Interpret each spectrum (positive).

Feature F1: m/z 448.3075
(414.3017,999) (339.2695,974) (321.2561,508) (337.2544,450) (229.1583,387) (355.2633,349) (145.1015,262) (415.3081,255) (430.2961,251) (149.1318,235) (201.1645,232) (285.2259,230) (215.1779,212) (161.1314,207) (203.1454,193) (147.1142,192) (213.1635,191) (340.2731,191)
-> Ion formula C26H42NO5+; adduct and structure open. Retention 323 s.

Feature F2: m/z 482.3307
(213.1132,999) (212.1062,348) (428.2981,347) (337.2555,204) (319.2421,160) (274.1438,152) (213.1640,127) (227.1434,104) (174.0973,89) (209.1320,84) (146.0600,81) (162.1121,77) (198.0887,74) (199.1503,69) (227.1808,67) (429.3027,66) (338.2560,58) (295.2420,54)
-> Likely formula C27H47NO4S ([M+H]+, ion C27H48NO4S+). Likely class: Steroids and steroid derivatives. Retention 325 s.
Peaks: 428.2981 C27H42NOS+; 337.2555 C21H37OS+; 319.2421 C24H31+; 227.1808 C14H27S+; 227.1434 C16H19O+; 213.1640 C16H21+; 213.1132 C14H15NO+•; 212.1062 C14H14NO+; 209.1320 C16H17+; 199.1503 C12H23S+; 162.1121 C7H16NO3+; 146.0600 C9H8NO+
Chance of each structure for C27H47NO4S [M+H]+: 48% CSCCNC(=O)CCC(C)C1CCC2C3C(O)CC4CC(O)CCC4(C)C3CC(O)C12C; 4% CSCCNC(=O)CCC(C)C1CCC2C3C(O)C(O)C4CC(O)CCC4(C)C3CCC12C; 48% other

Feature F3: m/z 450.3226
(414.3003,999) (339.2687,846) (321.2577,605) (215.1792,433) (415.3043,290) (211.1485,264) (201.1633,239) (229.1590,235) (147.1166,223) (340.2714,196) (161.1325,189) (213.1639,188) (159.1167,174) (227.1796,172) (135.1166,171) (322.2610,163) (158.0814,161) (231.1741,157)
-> Likely Glycoursodeoxycholic acid, CC(CCC(=O)NCC(=O)O)C1CCC2C3C(O)CC4CC(O)CCC4(C)C3CCC12C (C26H43NO5, [M+H]+). Likely class: Steroids and steroid derivatives. Retention 324 s.
Peaks: 414.3003 C26H40NO3+; 339.2687 C24H35O+; 321.2577 C24H33+; 231.1741 C16H23O+; 229.1590 C16H21O+; 227.1796 C17H23+; 215.1792 C16H23+; 213.1639 C16H21+; 211.1485 C16H19+; 201.1633 C15H21+; 161.1325 C12H17+; 159.1167 C12H15+; 158.0814 C7H12NO3+; 147.1166 C11H15+; 135.1166 C10H15+
Chance of each structure for C26H43NO5 [M+H]+: 82% Glycoursodeoxycholic acid, CC(CCC(=O)NCC(=O)O)C1CCC2C3C(O)CC4CC(O)CCC4(C)C3CCC12C; 3% glycodeoxycholic acid, CC(CCC(=O)NCC(=O)O)C1CCC2C3CCC4CC(O)CCC4(C)C3CC(O)C12C; 15% other

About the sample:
Organism or sample type: Mus musculus
Mass spectrometer: impact
Sample: extract: methanol-water (1:1); health: healthy; method: C18 RP-UHPLC, Bruker Maxis Impact, positive ESI; material: caecum tissue
Dataset: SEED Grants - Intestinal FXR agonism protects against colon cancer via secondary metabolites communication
